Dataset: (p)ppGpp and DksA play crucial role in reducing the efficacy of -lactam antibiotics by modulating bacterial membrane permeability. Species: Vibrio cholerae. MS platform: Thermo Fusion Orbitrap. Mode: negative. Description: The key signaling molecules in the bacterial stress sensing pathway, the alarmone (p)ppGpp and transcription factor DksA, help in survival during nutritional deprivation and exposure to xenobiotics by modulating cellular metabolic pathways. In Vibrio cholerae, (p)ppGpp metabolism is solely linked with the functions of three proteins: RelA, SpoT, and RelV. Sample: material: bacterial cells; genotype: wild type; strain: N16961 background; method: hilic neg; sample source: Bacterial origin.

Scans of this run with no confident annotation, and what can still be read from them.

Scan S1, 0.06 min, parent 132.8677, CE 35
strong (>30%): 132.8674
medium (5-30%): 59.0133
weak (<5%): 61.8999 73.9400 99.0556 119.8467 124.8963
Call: No confident match or formula.

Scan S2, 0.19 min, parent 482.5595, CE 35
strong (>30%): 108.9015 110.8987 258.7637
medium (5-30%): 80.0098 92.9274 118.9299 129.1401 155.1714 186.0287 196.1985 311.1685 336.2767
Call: Reads as inorganic or metal-containing ion.

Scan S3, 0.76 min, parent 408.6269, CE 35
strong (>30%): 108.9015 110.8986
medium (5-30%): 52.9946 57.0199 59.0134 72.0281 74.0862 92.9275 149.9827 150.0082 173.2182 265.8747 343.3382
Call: Reads as inorganic or metal-containing ion.

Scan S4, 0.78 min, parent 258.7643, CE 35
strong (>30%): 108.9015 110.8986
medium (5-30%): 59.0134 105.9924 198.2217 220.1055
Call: Reads as inorganic or metal-containing ion.

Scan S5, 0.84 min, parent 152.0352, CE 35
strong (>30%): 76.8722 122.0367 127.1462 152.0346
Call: Ion formula probably C7H6NO3-.

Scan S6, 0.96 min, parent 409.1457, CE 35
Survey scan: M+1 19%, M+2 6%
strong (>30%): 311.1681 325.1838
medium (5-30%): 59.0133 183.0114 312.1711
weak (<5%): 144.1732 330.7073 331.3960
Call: Losses from the precursor: H3PO4 to 311.1681.

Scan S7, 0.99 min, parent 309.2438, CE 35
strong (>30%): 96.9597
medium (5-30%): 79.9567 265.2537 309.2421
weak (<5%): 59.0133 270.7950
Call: Ion formula probably C19H33O3-. The spectrum may be mixed.

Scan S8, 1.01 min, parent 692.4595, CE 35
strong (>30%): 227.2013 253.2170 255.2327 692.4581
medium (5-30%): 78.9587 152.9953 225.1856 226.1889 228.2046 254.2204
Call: Ion formula probably C36H68O10P-.

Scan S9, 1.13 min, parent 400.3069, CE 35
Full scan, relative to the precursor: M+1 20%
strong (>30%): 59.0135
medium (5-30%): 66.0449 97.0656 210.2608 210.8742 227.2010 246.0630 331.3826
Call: Ion formula probably C22H42NO5-.
Peak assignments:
59.0135 C2H3O2-
97.0656 C6H9O-
227.2010 C14H27O2-

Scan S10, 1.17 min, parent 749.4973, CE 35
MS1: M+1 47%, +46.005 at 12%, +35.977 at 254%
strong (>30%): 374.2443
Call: Ion formula probably C42H65N6O6-. This ion alone may not settle the call.
Peak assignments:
374.2443 C21H32N3O3-

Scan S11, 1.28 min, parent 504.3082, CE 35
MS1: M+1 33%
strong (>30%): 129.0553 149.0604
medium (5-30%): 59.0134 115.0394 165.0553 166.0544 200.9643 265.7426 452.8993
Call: Ranked ion formulas (unconfirmed): C25H47NO7P- (78% of fragment height).

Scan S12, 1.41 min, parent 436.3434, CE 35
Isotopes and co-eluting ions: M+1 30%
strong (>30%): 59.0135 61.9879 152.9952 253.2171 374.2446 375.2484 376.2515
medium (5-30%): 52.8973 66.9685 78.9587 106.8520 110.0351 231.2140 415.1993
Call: Unassigned.

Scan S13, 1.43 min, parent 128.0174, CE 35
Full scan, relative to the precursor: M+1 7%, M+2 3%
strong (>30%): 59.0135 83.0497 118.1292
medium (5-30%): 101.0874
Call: Ion formula C5H6NOS-; adduct and structure open. This scan alone may not settle the call. Some main peaks are unassigned, so the spectrum may be mixed.

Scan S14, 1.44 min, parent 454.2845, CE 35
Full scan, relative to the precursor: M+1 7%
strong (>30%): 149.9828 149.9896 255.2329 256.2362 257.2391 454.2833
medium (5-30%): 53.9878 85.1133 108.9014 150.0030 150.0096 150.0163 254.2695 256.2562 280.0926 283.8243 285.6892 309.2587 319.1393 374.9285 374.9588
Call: Ion formula probably C21H43NO7P-. What was isolated is the M+2 isotope of that ion.

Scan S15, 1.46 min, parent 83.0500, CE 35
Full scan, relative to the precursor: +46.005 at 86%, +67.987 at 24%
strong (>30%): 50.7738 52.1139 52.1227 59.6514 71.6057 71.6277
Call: Ion formula probably C5H7O-. May be an in-source fragment. Some main peaks are unassigned, so the spectrum may be mixed.

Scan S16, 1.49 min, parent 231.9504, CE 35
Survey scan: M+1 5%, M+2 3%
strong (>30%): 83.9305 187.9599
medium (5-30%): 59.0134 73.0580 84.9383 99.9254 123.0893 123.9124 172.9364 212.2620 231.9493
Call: Reads as inorganic or metal-containing ion.

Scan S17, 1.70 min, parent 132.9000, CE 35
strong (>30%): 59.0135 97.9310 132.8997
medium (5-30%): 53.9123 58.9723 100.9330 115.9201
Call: Reads as inorganic or metal-containing ion.

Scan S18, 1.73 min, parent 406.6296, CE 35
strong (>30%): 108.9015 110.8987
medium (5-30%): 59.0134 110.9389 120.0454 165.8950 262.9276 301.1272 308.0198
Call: Reads as inorganic or metal-containing ion.

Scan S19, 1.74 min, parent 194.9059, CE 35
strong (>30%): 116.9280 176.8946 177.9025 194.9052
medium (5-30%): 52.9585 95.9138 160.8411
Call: Reads as inorganic or metal-containing ion.

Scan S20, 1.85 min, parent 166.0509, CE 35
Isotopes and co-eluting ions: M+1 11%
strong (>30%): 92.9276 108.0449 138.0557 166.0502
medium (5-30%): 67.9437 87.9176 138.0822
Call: C8H8NO3-; most likely C8H9NO3 as [M-H]-. No structure assigned. This scan alone may not settle the call.
Chance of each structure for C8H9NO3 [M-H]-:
Pyridoxal, Cc1ncc(CO)c(C=O)c1O: 29%
Isopyridoxal, Cc1ncc(C=O)c(CO)c1O: 3%
none of these: 68%
Peak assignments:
108.0449 C6H6NO- (loss of C2H2O2)
138.0557 C7H8NO2- (loss of CO)
166.0502 precursor

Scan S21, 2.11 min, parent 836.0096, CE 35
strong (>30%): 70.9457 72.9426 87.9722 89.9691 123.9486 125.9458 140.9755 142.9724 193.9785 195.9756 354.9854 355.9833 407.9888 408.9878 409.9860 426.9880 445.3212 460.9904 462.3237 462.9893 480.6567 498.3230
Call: Reads as multiply charged ion. This ion alone may not settle the call. The spectrum may be mixed.

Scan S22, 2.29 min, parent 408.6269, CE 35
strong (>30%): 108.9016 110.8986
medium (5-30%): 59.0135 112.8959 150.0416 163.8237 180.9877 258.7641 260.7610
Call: Reads as inorganic or metal-containing ion.
